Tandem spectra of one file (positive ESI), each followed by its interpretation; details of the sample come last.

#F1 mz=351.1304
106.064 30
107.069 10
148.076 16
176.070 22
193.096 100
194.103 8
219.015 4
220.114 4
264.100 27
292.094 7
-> Low-mass fragments fit 106.064 C7H8N+. Candidate ion formulas, none certain: C15H19N4O6+ (score 0.11, explains 82%). RT 2.2 min.

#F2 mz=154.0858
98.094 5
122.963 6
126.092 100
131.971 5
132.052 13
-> Neutral losses: CO to 126.092. Ion formula C8H12NO2+; adduct and structure open. Estimated probability 0.94. RT 2.3 min.
Chance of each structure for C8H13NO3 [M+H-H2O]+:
Levetiracetam acid, CCC(C(=O)O)N1CCCC1=O (0.25)
none of these (0.75)

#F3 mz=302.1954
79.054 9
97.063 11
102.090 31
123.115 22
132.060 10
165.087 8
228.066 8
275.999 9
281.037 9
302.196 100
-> Ion formula probably C15H28NO5+. This scan alone may not settle the call. RT 2.3 min.

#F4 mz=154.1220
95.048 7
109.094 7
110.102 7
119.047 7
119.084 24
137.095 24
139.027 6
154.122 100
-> Neutral losses: NH3 to 137.095, H2O + NH3 to 119.084, C3H9N to 95.048. Main product ions: 137.095 C9H13O+, 95.048 C6H7O+. Ion formula probably C9H16NO+. RT 2.4 min.

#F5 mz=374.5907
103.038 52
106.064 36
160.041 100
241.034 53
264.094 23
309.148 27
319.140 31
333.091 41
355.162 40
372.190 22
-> Low-mass fragments fit 106.064 C7H8N+, 103.038 C4H7O3+. RT 2.7 min.

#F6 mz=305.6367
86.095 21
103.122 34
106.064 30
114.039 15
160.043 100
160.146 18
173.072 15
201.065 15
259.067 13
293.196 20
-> Unknown. RT 2.8 min.

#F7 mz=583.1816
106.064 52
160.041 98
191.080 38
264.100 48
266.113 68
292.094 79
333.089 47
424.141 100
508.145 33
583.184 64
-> The ion at 292.094 would be the monomer if this is a proton-bound dimer. Low-mass fragments fit 106.064 C7H8N+. RT 2.8 min.

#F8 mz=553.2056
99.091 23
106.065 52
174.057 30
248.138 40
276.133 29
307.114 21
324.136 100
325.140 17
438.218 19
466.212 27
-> Low-mass fragments fit 106.065 C7H8N+, 99.091 C5H11N2+. RT 2.8 min.

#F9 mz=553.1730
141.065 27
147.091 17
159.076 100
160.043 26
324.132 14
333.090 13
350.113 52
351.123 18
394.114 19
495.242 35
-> Low-mass fragments fit 159.076 C6H11N2O3+, 147.091 C9H11N2+, 141.065 C6H9N2O2+. RT 3.1 min.

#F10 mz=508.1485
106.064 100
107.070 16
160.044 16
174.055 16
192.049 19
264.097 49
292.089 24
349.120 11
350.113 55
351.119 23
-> Fragment formulas: 264.097 C12H14N3O4+, 174.055 C10H8NO2+. Ion formula probably C21H26N5O8S+. Estimated probability 0.56. RT 3.1 min.
Chance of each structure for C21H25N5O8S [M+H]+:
CC1(C)SC2C(NC(=O)C(NC(=O)NCCNC(=O)C(=O)O)c3ccccc3)C(=O)N2C1C(=O)O (in silico) (0.11)
none of these (0.89)

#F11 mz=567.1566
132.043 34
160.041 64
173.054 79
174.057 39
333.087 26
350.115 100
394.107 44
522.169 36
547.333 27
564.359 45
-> Not annotated. RT 3.1 min.

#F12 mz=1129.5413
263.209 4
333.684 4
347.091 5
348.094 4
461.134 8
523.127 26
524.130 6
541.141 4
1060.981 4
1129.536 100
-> Ion formula C53H86NaO24+; adduct and structure open. This ion alone may not settle the call. RT 3.7 min.

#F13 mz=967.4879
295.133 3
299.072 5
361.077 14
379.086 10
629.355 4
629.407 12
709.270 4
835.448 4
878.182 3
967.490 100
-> Neutral losses: C5H8O4 to 835.448. Fragment formulas: 361.077 C14H17O11+, 299.072 C11H16NaO8+. C47H76NaO19+; most likely C47H76O19 as [M+Na]+. No structure assigned. Estimated probability 0.76. RT 3.9 min.
Chance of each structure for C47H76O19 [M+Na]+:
Kudzusaponin SA2, CC1(C)CC2C3=CCC4C5(C)CCC(OC6OC(C(=O)O)C(O)C(O)C6OC6OC(CO)C(O)C(O)C6O)C(C)(CO)C5CCC4(C)C3(C)CCC2(C)C(OC2OCC(O)C(O)C2O)C1O (0.22)
none of these (0.78)

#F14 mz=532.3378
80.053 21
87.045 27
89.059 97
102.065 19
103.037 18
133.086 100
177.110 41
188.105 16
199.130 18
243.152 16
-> Low-mass fragments fit 102.065 C3H8N3O+, 89.059 C4H9O2+, 87.045 C4H7O2+. Possible markers: 89.059 (polyethylene glycol unit). RT 4.0 min.

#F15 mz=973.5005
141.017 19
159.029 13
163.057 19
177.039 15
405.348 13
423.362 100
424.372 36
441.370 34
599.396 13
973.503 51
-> Fragments: 441.370 C30H49O2+, 423.362 C30H47O+, 141.017 C6H5O4+. C48H77O20+; most likely C48H76O20 as [M+H]+. No structure assigned. Class: Prenol lipids. Estimated probability 0.74. RT 4.0 min.

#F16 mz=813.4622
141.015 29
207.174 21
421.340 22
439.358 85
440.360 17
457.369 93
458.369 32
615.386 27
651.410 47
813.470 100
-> Neutral losses: C6H10O5 to 651.410. RT 4.2 min.

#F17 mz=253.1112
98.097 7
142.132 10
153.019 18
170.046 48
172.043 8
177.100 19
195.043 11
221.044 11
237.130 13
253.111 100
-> Low-mass fragments fit 98.097 C6H12N+. RT 4.3 min.

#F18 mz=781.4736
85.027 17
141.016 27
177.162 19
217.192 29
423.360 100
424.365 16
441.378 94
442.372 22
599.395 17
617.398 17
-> Peaks explained: 599.395 C36H55O7+, 423.360 C30H47O+, 177.162 C13H21+, 85.027 C4H5O2+. Ion formula C42H69O13+; adduct and structure open. RT 4.8 min.

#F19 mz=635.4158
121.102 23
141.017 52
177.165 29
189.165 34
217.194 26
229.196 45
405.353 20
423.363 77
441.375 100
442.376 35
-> Low-mass fragments fit 121.102 C9H13+. RT 4.9 min.

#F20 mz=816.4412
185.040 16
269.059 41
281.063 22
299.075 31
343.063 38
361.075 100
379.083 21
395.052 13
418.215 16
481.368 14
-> Ion formula probably C41H67O16+. The selected precursor is its M+1 isotope peak. Estimated probability 0.54. RT 5.0 min.

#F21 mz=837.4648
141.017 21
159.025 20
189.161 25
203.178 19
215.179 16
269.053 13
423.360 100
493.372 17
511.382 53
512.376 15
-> No annotation. RT 5.1 min.

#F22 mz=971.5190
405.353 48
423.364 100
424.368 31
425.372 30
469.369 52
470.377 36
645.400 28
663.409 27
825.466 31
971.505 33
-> Peaks explained: 825.466 C43H69O15+, 645.400 C37H57O9+, 469.369 C31H49O3+, 405.353 C30H45+. Ion formula probably C49H79O19+. RT 5.4 min.

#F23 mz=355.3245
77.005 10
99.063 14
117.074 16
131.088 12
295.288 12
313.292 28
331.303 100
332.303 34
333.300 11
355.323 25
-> Unknown. RT 8.1 min.

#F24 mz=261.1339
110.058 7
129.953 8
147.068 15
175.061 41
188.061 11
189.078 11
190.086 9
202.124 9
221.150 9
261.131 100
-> Candidate ion formulas, none certain: C13H17N4O2+ (score 0.11, explains 50%). RT 8.9 min.

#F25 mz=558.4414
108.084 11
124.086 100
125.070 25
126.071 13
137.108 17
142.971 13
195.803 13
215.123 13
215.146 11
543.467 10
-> Low-mass fragments fit 124.086 C6H10N3+. RT 8.9 min.

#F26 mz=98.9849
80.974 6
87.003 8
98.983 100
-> Neutral losses: H2O to 80.974. Ion formula probably CH4ClO3+. This scan alone may not settle the call. RT 9.0 min.

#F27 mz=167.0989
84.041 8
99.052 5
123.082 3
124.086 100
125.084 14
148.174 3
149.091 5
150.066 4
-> Unassigned. RT 9.9 min.

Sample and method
Organism or sample type: Homo sapiens
Acquired on: maXis impact HD
Extract: 90% ethanol-water
Material: stool (fecal swab)
Method: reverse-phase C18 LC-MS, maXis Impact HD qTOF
Title: American Gut Phase 1 - Metabolomics
Keywords: human, stool, fecal, metabolome
